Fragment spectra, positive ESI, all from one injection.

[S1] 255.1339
175.1230,100 (C11H15N2+)|148.1120,86 (C10H14N+)|213.9227,67|55.9352,34|183.9122,28|84.0814,23 (C5H10N+)|236.9373,18|231.9330,15|201.9222,14|158.0963,14 (C11H12N+)|69.0704,13 (C5H9+)|94.0654,12 (C6H8N+)|203.9383,12|237.1230,11 (C12H17N2O3+)|82.0656,11 (C5H8N+)|95.0858,10 (C7H11+)|185.9273,10|55.0549,10 (C4H7+)|81.0704,9 (C6H9+)|195.1376,9|67.0548,9 (C5H7+)|84.9601,8|57.0705,8 (C4H9+)|113.9641,8|83.0857,7 (C6H11+)|226.9541,5|72.9377,5|121.1012,5 (C9H13+)|219.1133,5 (C12H15N2O2+)|120.0809,4 (C8H10N+)|231.8994,4|90.9482,4.
Interpretation: [M+H]+ of C12H18N2O4; a weak lead is pyrraline, NC(CCCCn1c(C=O)ccc1CO)C(=O)O or something close to it. Estimated probability 0.58. tR 1.0 min.
Ranked candidates for C12H18N2O4 [M+H]+: pyrraline, NC(CCCCn1c(C=O)ccc1CO)C(=O)O 0.44 | something else 0.56

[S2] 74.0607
74.0606,100 (C3H8NO+ precursor)|56.0502,63 (C3H6N+)|57.0342,22 (C3H5O+).
Interpretation: Ion formula probably C3H8NO+. Estimated probability 0.89. tR 1.0 min.
Ranked candidates for C3H7NO [M+H]+: 2-aminoprop-2-en-1-ol, C=C(N)CO 0.15 | N-Methylacetamide, CNC(C)=O 0.11 | Propanamide, CCC(N)=O 0.09 | 3-aminoprop-2-en-1-ol, NC=CCO 0.08 | Aminoacetone, CC(=O)CN 0.07 | something else 0.50

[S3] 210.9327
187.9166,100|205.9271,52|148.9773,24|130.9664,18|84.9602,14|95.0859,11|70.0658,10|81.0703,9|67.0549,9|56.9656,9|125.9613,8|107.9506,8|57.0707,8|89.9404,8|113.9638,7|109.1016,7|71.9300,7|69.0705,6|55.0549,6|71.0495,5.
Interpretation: Likely iron adduct ion: FeC7H2NO2Na+. Estimated probability 0.90. tR 1.0 min.

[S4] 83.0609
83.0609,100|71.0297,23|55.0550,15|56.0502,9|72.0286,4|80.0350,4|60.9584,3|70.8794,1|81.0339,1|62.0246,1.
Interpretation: Mass differences fit HCN to 56.0502. Small ions: 56.0502 C3H6N+, 55.0550 C4H7+. Formula: undetermined. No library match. tR 1.0 min.

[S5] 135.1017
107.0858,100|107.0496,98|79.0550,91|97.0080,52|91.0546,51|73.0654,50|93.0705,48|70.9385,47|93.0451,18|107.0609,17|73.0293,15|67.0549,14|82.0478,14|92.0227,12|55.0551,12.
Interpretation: The ion is C6H15O3+. tR 1.1 min.

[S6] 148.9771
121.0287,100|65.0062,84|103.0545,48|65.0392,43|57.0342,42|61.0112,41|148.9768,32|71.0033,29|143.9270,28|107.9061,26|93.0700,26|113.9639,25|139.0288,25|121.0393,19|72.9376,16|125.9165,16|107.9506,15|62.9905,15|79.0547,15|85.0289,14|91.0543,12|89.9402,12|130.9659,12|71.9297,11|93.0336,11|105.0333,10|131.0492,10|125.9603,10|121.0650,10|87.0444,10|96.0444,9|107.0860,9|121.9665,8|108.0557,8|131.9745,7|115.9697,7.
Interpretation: Mass differences fit H2O to 130.9659. Formula: undetermined. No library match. tR 1.1 min.

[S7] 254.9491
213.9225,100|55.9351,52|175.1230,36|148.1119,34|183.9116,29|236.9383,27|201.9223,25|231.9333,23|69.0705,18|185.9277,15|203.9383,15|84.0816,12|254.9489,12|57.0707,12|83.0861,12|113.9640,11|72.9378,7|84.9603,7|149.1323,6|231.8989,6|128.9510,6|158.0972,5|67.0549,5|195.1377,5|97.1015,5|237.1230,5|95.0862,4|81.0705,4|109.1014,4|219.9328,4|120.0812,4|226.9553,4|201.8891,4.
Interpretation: Likely iron adduct ion: FeC4H9NO6S+. Estimated probability 0.65. tR 1.1 min.

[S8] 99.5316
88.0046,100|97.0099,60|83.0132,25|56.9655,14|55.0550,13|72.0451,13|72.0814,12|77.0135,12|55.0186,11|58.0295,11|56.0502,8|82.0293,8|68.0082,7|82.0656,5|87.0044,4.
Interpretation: Formula: undetermined. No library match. tR 1.1 min.

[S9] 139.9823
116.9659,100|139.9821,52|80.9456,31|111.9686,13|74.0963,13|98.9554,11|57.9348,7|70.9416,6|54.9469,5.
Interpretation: Likely inorganic or metal-containing ion. Estimated probability 0.80. tR 1.1 min.

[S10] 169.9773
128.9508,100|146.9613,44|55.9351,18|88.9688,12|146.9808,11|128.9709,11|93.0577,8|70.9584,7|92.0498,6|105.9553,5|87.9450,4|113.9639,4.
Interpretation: Likely inorganic or metal-containing ion. Estimated probability 0.80. tR 1.1 min.

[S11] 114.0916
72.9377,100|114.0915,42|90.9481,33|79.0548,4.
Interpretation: Ion formula probably C6H12NO+. Much of the strong signal is not assigned to this ion. tR 1.1 min.

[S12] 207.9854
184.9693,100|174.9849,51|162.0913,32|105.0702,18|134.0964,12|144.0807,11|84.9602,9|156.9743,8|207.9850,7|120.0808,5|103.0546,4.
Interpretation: Likely calcium adduct ion: CaC6H6N3OS+. Estimated probability 0.56. tR 1.1 min.

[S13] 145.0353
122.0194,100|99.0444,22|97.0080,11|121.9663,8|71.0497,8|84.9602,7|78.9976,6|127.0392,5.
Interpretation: Small ions: 99.0444 C5H7O2+. Formula: undetermined. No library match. tR 1.1 min.

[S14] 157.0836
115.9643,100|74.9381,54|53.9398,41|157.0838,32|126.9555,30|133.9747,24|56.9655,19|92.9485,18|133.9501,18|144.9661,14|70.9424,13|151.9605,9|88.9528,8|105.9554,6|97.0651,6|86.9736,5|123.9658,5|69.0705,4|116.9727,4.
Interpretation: The ion is C6H14NaO3+. Another ion of the same compound would help confirm this. Much of the strong signal is not assigned to this ion. tR 1.2 min.

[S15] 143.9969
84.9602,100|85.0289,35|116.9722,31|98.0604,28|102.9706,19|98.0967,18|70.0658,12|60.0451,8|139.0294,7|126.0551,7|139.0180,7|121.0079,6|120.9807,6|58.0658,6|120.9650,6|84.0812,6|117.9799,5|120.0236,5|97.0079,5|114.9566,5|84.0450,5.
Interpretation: Likely calcium adduct ion: CaC4H5N2Na+. This scan alone may not settle the call. Estimated probability 0.78. tR 1.2 min.

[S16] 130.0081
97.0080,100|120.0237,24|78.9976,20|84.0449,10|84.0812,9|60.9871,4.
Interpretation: Likely aluminium adduct ion: AlC3H5NO3+. Estimated probability 0.52. tR 1.2 min.

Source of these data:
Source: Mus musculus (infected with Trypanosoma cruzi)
Acquired on: Q Exactive
Study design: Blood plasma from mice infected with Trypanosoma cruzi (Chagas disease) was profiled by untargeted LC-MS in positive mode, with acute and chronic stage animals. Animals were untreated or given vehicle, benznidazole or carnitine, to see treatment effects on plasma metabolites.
Treatment: benznidazole
Material: blood plasma
Extract: methanol (100%)
Method: polar C18, positive mode, Q Exactive
Health: acute Chagas disease
Latitude and longitude as deposited: 35.19 N, 97.44 W
Data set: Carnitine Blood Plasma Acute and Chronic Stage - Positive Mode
